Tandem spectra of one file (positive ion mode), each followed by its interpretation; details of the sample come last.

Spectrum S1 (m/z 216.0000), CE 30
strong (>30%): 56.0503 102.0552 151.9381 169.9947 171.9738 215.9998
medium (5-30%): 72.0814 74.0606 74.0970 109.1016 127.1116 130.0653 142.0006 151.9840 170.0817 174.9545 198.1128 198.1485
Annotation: Precursor loses CH2O2 to 169.9947, CH2O2 + H2O to 151.9840, C2H2O3 to 142.0006. Elutes at 525 s.

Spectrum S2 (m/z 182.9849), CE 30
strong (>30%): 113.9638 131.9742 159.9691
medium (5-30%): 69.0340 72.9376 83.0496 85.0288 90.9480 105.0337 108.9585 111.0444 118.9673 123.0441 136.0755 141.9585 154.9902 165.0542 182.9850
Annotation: Reads as inorganic or metal-containing ion. Estimated probability 0.80. Elutes at 525 s.

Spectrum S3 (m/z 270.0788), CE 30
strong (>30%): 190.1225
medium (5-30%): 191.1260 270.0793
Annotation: Precursor loses SO3 to 190.1225. Formula candidates: C12H16NO4S+ (71% of fragment height). Top candidate: [M+H]+ of C12H15NO4S. Elutes at 526 s.

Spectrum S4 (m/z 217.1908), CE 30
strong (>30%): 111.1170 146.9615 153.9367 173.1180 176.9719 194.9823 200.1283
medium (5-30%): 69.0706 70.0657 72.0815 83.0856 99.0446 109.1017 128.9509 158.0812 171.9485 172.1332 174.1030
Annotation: Best ion formula, uncertain: C11H25N2O2+. Another ion of the same compound would help confirm this. Much of the strong signal is not assigned to this ion. Elutes at 528 s.

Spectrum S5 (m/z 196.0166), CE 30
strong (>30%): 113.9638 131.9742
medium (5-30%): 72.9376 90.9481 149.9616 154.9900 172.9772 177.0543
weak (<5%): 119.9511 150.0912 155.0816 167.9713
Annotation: Reads as inorganic or metal-containing ion. Estimated probability 0.80. Elutes at 526 s.

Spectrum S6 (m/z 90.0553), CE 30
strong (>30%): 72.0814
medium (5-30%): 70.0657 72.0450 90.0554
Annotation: C3H8NO2+; most likely C3H7NO2 as [M+H]+. No structure assigned. Much of the strong signal is not assigned to this ion. Elutes at 527 s.

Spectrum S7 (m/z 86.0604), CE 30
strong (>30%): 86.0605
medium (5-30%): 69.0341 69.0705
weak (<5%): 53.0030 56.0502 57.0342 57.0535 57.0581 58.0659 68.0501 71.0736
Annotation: C4H8NO+; most likely C4H7NO as [M+H]+. No structure assigned. Estimated probability 0.93. The spectrum may be mixed. Elutes at 524 s.
Peaks: m/z 56.0502 C3H6N+ (CH2O lost); m/z 57.0342 C3H5O+ (CH3N lost); m/z 58.0659 C3H8N+ (CO lost); m/z 68.0501 C4H6N+ (H2O lost); m/z 69.0341 C4H5O+ (NH3 lost); m/z 86.0605 precursor
Candidates, with the chance of each: 2-Pyrrolidinone, OC1=NCCC1 as [M+H]+ (12%); gamma-Aminobutyric acid, NCCCC(=O)O as [M+H-H2O]+ (4%); none of these (84%)

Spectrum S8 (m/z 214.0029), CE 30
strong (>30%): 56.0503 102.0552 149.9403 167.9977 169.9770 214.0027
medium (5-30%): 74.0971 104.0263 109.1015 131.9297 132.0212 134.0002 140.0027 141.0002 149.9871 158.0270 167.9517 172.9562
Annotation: Precursor loses CH2O2 to 167.9977, CH2O2 + H2O to 149.9871, C2H2O3 to 140.0027. Elutes at 525 s.

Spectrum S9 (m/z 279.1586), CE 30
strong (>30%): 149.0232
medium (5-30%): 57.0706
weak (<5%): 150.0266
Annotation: [M+H]+ of C16H22O4; a weak lead is Dibutyl phthalate, CCCCOC(=O)c1ccccc1C(=O)OCCCC or something close to it. Estimated probability 0.55. Elutes at 529 s.
Peaks: m/z 57.0706 C4H9+; m/z 149.0232 C8H5O3+ (C8H18O lost)
Candidates for C16H22O4 [M+H]+, with the chance of each: Dibutyl phthalate, CCCCOC(=O)c1ccccc1C(=O)OCCCC (55%); Diisobutyl phthalate, CC(C)COC(=O)c1ccccc1C(=O)OCC(C)C (11%); none of these (34%)

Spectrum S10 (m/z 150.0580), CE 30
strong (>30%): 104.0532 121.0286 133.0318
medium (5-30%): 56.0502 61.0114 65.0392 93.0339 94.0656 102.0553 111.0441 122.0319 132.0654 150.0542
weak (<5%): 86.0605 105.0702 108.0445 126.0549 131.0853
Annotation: Precursor loses NH3 to 133.0318, CH2O2 to 104.0532. By mass alone: 102.0553 C4H8NO2+. The spectrum may be mixed. Elutes at 524 s.

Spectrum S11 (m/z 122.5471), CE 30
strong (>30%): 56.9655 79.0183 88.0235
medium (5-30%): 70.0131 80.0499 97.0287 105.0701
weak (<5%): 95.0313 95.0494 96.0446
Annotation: No annotation. The spectrum may be mixed. Elutes at 527 s.

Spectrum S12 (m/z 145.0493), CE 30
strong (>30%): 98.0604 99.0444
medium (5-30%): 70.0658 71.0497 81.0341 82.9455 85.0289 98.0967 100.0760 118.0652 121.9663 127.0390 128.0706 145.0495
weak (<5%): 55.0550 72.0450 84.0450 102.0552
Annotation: Precursor loses H2O to 127.0390, CH2O2 to 99.0444, C2H2O3 to 71.0497. By mass alone: 127.0390 C6H7O3+, 99.0444 C5H7O2+, 85.0289 C4H5O2+, 81.0341 C5H5O+, 71.0497 C4H7O+. Elutes at 525 s.

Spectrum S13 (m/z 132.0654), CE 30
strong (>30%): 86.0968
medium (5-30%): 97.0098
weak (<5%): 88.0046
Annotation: Best ion formula, uncertain: C5H10NO3+. Much of the strong signal is not assigned to this ion. The spectrum may be mixed. Elutes at 524 s.

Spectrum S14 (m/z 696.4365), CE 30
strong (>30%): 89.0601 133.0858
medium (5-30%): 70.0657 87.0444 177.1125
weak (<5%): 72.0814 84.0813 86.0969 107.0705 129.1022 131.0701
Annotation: [M+NH4]+ of C30H62O16, probably HO-PEG15-OH, OCCOCCOCCOCCOCCOCCOCCOCCOCCOCCOCCOCCOCCOCCOCCO. Estimated probability 0.88. Elutes at 528 s.
Peaks: m/z 87.0444 C4H7O2+; m/z 89.0601 C4H9O2+ (piece *CCOCCO); m/z 107.0705 C4H11O3+ (piece *OCCOCCO); m/z 133.0858 C6H13O3+ (piece *CCOCCOCCO); m/z 177.1125 C8H17O4+ (piece *CCOCCOCCOCCO)
Candidates for C30H62O16 [M+NH4]+, with the chance of each: HO-PEG15-OH, OCCOCCOCCOCCOCCOCCOCCOCCOCCOCCOCCOCCOCCOCCOCCO (88%); none of these (12%)

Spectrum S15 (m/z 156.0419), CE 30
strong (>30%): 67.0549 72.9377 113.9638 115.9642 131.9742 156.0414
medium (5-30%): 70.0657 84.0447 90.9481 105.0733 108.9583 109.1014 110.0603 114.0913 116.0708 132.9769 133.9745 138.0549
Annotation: Best ion formula, uncertain: C8H7NNaO+. Another ion of the same compound would help confirm this. Much of the strong signal is not assigned to this ion. The spectrum may be mixed. Elutes at 529 s.

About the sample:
Organism or sample type: Mus musculus
Acquired on: Thermo Q Exactive Orbitrap
Time: day 21 after surgery
Material: kidney
Method: positive mode
Strain: C57BL/6
Treatment: unilateral ischemia-reperfusion (UIR)
This injection: surgery: UIR
Study: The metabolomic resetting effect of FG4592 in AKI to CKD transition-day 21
